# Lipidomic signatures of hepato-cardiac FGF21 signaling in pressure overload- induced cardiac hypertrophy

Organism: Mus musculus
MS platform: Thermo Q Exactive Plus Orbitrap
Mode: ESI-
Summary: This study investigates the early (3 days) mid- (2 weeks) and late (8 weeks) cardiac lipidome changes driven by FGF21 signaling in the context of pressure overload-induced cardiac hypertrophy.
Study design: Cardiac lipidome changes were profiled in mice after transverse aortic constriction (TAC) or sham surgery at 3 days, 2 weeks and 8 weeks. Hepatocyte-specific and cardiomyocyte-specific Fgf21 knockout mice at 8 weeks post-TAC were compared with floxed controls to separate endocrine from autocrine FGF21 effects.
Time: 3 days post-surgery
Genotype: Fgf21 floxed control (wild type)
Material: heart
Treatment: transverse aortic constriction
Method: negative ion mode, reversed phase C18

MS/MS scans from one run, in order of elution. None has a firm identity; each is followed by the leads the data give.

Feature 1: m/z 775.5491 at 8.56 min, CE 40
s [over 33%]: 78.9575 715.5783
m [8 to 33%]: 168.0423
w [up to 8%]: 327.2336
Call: Composition C42H80O10P-; not identified further. A better scan would help confirm this. The spectrum may be mixed.

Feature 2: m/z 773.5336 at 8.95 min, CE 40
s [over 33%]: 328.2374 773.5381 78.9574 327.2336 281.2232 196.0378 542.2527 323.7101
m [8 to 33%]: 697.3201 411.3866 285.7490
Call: Composition C45H75NO7P-; not identified further. What was isolated is the M+1 isotope of that ion.

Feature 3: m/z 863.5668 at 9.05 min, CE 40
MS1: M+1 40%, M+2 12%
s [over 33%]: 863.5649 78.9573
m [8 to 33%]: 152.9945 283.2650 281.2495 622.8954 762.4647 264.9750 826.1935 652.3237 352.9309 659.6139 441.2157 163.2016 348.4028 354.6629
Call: Tentative composition C45H84O13P-.

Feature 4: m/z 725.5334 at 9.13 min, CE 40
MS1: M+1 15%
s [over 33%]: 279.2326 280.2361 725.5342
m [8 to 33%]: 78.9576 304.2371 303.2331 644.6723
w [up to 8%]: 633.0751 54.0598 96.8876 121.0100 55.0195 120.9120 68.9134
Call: Composition C41H75NO7P-; not identified further. What was isolated is the M+1 isotope of that ion.

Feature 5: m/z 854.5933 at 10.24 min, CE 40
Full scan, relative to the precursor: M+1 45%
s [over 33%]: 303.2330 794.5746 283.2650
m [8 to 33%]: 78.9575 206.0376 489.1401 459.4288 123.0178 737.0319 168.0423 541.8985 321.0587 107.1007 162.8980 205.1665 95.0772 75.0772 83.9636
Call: [M+HCOO]- of PC 38:4, C46H84NO8P.

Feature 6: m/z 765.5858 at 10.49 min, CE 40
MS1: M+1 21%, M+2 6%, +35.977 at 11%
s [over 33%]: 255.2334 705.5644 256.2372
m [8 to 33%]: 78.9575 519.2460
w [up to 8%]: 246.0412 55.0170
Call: Composition C41H83NO9P-; not identified further. What was isolated is the M+1 isotope of that ion.

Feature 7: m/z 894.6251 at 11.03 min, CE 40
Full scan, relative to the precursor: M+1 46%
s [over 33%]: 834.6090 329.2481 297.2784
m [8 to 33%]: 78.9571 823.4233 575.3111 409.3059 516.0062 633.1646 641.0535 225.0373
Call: Composition C50H89NO10P-; not identified further.

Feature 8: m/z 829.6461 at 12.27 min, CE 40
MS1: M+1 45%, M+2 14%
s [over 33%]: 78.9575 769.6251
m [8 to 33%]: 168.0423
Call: Composition C46H90N2O8P-; not identified further. Some main peaks are unassigned, so the spectrum may be mixed.

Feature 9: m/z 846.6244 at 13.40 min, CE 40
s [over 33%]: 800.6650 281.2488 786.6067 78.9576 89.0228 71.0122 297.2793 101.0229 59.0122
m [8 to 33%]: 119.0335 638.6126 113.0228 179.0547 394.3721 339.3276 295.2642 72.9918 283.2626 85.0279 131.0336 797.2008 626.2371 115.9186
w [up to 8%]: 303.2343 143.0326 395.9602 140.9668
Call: Composition C46H89NO10P-; not identified further. A better scan would help confirm this. The spectrum may be mixed.

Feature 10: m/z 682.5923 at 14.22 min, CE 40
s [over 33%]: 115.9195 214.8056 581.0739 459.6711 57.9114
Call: Reads as inorganic or metal-containing ion.

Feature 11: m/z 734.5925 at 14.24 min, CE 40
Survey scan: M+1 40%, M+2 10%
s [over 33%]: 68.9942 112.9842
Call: Composition C42H81NNaO7-; not identified further. This ion alone may not settle the call. Some main peaks are unassigned, so the spectrum may be mixed.

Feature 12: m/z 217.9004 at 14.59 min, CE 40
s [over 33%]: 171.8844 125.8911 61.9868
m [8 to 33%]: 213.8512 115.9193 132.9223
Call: Reads as inorganic or metal-containing ion. The spectrum may be mixed.

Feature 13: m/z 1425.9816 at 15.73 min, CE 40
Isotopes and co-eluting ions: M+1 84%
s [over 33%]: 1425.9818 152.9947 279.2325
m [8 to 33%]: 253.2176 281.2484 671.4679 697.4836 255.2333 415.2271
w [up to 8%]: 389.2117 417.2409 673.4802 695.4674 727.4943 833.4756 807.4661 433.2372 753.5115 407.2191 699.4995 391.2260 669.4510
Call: Tentative composition C79H143O17P2-. Class: Glycerophospholipids.
Fragment ions: m/z 253.2176 C16H29O2- | m/z 255.2333 C16H31O2- | m/z 279.2325 C18H31O2- | m/z 281.2484 C18H33O2- | m/z 389.2117 C26H29O3- | m/z 391.2260 C19H36O6P- | m/z 407.2191 C19H36O7P- | m/z 415.2271 C28H31O3- | m/z 417.2409 C21H38O6P- | m/z 433.2372 C28H33O4- | m/z 1425.9818 C79H143O17P2- precursor
